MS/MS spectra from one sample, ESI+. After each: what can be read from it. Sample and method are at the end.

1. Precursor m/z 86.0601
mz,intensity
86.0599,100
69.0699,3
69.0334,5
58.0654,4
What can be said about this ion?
Likely formula C4H7NO ([M+H]+, ion C4H8NO+). It comes off at 245 s.
Possible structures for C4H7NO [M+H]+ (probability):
2-Pyrrolidinone, OC1=NCCC1, p=14%
something else, p=86%
Fragment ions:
m/z 58.0654 C3H8N+
m/z 69.0334 C4H5O+
m/z 86.0599 precursor

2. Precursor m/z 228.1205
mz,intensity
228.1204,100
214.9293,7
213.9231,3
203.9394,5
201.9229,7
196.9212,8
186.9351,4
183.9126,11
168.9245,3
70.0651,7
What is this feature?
Ion formula C9H19NNaO4+; adduct and structure open. This ion alone may not settle the call. It comes off at 256 s.

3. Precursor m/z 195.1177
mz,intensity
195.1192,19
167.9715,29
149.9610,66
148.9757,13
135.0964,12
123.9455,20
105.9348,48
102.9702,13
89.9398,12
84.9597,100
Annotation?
Likely inorganic or metal-containing ion. It comes off at 279 s.

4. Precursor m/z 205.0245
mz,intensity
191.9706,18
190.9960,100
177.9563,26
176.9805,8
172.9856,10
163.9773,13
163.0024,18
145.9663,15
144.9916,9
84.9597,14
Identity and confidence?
Likely inorganic or metal-containing ion. It comes off at 279 s.

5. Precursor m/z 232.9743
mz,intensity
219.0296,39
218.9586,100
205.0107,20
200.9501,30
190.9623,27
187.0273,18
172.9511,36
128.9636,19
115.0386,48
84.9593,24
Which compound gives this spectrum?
Likely inorganic or metal-containing ion. It comes off at 232 s.

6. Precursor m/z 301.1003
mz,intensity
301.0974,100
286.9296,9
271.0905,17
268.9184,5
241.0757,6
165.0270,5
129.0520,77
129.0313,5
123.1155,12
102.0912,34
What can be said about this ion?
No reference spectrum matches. No formula scored well. Neutral losses: CH2O to 271.0905. It comes off at 261 s.

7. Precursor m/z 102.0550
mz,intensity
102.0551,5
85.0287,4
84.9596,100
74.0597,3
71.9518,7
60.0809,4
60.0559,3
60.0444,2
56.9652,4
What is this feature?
Ion formula C4H8NO2+; adduct and structure open. Some main peaks are unassigned, so the spectrum may be mixed. It comes off at 241 s.

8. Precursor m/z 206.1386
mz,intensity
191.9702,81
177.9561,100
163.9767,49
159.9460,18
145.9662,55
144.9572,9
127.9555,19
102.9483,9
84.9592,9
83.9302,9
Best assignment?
Likely formula C9H16O4 ([M+NH4]+, ion C9H20NO4+). Some main peaks are unassigned, so the spectrum may be mixed. It comes off at 258 s.

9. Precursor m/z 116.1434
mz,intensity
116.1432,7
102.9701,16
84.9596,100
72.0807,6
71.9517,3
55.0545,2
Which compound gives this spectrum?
Best ion formula, uncertain: C7H18N+. The call may need more than this one scan. Some main peaks are unassigned, so the spectrum may be mixed. It comes off at 216 s.

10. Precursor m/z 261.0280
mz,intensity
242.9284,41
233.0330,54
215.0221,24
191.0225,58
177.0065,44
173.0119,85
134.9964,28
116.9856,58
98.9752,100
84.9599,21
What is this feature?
Probably not a sample metabolite as such: calcium adduct ion, CaC8H13O7+. It comes off at 290 s.

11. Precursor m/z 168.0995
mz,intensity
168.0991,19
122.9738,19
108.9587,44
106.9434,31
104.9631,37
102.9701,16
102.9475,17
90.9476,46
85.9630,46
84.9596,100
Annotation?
Best ion formula, uncertain: C7H15NNaO2+. This ion alone may not settle the call. Some main peaks are unassigned, so the spectrum may be mixed. It comes off at 266 s.

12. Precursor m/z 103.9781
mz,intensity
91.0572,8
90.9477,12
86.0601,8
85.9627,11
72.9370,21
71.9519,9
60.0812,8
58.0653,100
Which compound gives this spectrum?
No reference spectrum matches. No formula scored well. Neutral losses: CH5N to 72.9370. It comes off at 272 s.

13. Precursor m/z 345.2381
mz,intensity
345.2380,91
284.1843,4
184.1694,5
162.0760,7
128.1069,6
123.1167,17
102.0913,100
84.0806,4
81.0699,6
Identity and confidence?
Likely formula C17H32N2O5 ([M+H]+, ion C17H33N2O5+). It comes off at 254 s.
Possible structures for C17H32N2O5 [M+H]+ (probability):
CC1(C)CC(OC(=O)CCC(=O)OCCN)CC(C)(C)N1CCO (in silico), p=15%
something else, p=85%
Fragment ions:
m/z 81.0699 C6H9+
m/z 102.0913 C5H12NO+
m/z 123.1167 C9H15+
m/z 128.1069 C7H14NO+
m/z 162.0760 C6H12NO4+
m/z 184.1694 C11H22NO+
m/z 345.2380 precursor

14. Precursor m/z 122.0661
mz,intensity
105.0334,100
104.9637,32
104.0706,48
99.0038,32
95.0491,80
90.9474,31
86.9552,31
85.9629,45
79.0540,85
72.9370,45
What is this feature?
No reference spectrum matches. No formula scored well. It comes off at 220 s.

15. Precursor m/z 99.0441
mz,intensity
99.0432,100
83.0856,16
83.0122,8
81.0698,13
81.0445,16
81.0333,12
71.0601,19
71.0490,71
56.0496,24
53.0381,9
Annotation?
Likely formula C5H6O2 ([M+H]+, ion C5H7O2+). It comes off at 214 s.

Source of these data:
Species: Mus musculus
Instrument: Q Exactive HF
Run details: material: pancreatic islets
Title: Metabolomics Workbench ST001314 - GNPS Metabolomic Profiles of Pancreatic b-Cells and Islets Exposed to Arsenic, Islets (part-II)
Tags: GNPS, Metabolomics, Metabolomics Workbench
